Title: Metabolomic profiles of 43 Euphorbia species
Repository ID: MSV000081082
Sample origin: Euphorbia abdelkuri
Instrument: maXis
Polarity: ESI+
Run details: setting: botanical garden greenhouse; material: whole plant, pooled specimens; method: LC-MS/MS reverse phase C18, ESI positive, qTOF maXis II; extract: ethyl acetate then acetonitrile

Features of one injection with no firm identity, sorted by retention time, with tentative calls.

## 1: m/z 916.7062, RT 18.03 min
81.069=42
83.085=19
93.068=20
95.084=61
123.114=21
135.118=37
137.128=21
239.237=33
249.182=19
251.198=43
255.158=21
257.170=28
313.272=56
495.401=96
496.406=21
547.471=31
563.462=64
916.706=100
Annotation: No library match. No confident formula. By mass alone: 95.084 C7H11+, 83.085 C6H11+, 81.069 C6H9+.

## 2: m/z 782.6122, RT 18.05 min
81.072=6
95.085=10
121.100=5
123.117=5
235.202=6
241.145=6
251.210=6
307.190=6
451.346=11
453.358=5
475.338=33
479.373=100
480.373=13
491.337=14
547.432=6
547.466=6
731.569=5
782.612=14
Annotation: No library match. No confident formula. By mass alone: 123.117 C9H15+, 95.085 C7H11+.

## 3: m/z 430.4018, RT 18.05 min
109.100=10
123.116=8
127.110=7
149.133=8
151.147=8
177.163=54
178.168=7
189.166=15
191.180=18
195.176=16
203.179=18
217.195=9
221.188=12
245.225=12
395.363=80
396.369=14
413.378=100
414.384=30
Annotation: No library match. No confident formula. Precursor loses H2O + NH3 to 395.363. By mass alone: 151.147 C11H19+, 123.116 C9H15+, 109.100 C8H13+.

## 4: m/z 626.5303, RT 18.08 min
95.085=10 <C7H11+>
109.102=15
121.102=19
137.131=8 <C10H17+>
183.101=13 <C10H15O3+>
199.096=12 <C10H15O4+>
233.230=22
261.218=9
279.235=20
313.273=100 <C19H37O3+>
314.272=9
335.263=8
353.268=72 <C21H37O4+>
409.390=10
591.495=75 <C37H67O5+ loss of H2O + NH3>
592.500=19
608.392=12
609.395=10
Annotation: Ion formula probably C37H72NO6+.

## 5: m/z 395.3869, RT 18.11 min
83.085=19 <C6H11+>
85.100=34 <C6H13+>
97.100=25 <C7H13+>
109.099=18
135.116=31 <C10H15+>
139.110=26 <C9H15O+>
149.131=25
153.125=25
157.121=20 <C9H17O2+>
163.147=33 <C12H19+>
167.140=38
177.163=19 <C13H21+>
181.156=27
195.171=19
223.204=21 <C15H27O+>
251.234=18
359.364=48 <C26H47+ loss of 2 H2O>
377.373=100
Annotation: Ion formula probably C26H51O2+. Estimated probability 0.54.

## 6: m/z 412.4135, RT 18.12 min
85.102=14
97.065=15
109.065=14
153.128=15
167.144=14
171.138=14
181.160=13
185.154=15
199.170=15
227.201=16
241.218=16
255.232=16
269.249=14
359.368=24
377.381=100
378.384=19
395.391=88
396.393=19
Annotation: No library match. No confident formula. By mass alone: 109.065 C7H9O+.

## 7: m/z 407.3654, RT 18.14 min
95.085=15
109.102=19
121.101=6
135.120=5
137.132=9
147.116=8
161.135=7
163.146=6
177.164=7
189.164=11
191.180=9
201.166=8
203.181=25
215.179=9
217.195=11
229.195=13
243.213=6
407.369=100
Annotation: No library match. No confident formula. By mass alone: 147.116 C11H15+, 95.085 C7H11+.

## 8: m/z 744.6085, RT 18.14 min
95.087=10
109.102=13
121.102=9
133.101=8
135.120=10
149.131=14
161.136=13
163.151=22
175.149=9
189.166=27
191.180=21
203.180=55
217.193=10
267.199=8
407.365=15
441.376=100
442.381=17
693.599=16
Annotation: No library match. No confident formula. By mass alone: 133.101 C10H13+.

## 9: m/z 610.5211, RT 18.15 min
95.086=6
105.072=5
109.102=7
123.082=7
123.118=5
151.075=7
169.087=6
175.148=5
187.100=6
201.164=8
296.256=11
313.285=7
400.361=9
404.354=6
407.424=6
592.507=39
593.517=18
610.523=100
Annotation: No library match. No confident formula. By mass alone: 151.075 C9H11O2+.

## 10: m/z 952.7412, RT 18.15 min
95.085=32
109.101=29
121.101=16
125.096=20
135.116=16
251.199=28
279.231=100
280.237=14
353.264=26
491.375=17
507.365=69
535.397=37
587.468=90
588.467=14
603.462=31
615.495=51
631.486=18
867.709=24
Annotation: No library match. No confident formula. By mass alone: 135.116 C10H15+, 109.101 C8H13+, 95.085 C7H11+.

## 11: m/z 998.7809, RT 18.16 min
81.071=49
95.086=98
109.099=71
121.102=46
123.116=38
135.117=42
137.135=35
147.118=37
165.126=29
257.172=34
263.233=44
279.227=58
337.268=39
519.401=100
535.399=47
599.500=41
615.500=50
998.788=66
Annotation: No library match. No confident formula. By mass alone: 135.117 C10H15+, 123.116 C9H15+.

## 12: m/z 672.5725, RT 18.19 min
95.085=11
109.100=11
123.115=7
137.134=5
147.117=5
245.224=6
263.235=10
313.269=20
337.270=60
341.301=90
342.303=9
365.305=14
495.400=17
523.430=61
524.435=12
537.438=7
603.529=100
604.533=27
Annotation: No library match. No confident formula. By mass alone: 109.100 C8H13+, 95.085 C7H11+.

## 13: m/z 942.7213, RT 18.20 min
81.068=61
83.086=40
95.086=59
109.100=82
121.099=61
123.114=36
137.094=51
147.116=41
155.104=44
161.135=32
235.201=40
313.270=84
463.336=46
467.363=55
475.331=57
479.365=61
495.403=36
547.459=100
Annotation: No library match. No confident formula. By mass alone: 147.116 C11H15+, 83.086 C6H11+.

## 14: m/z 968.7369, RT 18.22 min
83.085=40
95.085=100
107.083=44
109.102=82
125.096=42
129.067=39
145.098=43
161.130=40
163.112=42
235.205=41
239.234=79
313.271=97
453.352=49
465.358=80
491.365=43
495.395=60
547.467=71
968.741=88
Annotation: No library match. No confident formula. By mass alone: 95.085 C7H11+, 83.085 C6H11+.

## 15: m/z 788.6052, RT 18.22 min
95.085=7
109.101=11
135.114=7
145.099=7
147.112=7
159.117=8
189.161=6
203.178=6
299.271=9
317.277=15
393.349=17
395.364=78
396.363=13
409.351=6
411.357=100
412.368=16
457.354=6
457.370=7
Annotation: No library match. No confident formula. By mass alone: 147.112 C6H15N2O2+, 95.085 C7H11+.

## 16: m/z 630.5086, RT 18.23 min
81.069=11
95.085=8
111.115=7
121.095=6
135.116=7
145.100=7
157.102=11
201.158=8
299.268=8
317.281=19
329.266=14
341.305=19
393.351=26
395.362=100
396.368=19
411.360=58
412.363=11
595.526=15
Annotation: Ion formula probably C39H68NO5+.

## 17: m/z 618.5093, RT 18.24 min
81.070=6 <C6H9+>
95.084=7 <C7H11+>
105.070=8 <C8H9+>
133.100=6 <C10H13+>
135.114=7
145.099=15 <C11H13+>
157.100=17 <C12H13+>
159.115=7 <C12H15+>
161.134=8
201.165=7
275.267=6
299.269=10
317.284=24
393.355=18
395.365=100 <C29H47+>
396.370=17
411.361=53 <C29H47O+>
412.356=9 <C28H46NO+>
Annotation: Ion formula probably C38H68NO5+. Estimated probability 0.72.

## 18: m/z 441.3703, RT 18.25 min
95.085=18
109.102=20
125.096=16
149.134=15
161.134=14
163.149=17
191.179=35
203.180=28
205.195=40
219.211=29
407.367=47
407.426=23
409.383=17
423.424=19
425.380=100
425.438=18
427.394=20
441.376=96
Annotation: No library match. No confident formula. By mass alone: 125.096 C8H13O+, 95.085 C7H11+.

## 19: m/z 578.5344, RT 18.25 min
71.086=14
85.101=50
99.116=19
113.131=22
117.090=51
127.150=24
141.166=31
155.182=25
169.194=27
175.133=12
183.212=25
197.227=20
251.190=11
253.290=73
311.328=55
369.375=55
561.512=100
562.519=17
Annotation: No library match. No confident formula. By mass alone: 169.194 C12H25+, 99.116 C7H15+, 85.101 C6H13+.

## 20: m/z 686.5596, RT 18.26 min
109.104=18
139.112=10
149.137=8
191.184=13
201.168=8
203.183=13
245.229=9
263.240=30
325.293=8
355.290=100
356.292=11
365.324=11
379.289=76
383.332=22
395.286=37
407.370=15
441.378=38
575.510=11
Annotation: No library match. No confident formula. By mass alone: 139.112 C9H15O+.

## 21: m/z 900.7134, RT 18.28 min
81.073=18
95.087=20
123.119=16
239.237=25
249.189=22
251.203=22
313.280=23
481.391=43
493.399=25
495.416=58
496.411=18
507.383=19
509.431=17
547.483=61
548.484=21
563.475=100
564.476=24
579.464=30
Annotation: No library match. No confident formula.

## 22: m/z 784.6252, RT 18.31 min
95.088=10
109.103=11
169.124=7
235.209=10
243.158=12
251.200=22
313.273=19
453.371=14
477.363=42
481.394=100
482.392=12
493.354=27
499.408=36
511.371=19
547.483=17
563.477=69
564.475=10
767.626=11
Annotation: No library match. No confident formula.

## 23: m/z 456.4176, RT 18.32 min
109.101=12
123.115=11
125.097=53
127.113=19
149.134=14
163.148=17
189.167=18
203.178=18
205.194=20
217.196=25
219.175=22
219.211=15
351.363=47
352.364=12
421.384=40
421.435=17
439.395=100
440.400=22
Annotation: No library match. No confident formula. By mass alone: 123.115 C9H15+, 109.101 C8H13+.

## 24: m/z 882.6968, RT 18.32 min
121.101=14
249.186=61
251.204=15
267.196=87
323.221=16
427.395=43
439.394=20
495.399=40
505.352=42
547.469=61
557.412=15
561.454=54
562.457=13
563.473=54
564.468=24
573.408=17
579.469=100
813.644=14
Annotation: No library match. No confident formula.

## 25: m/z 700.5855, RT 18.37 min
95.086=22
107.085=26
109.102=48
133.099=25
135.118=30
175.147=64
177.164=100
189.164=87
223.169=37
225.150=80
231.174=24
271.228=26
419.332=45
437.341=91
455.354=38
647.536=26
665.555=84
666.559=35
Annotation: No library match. No confident formula. By mass alone: 107.085 C8H11+.
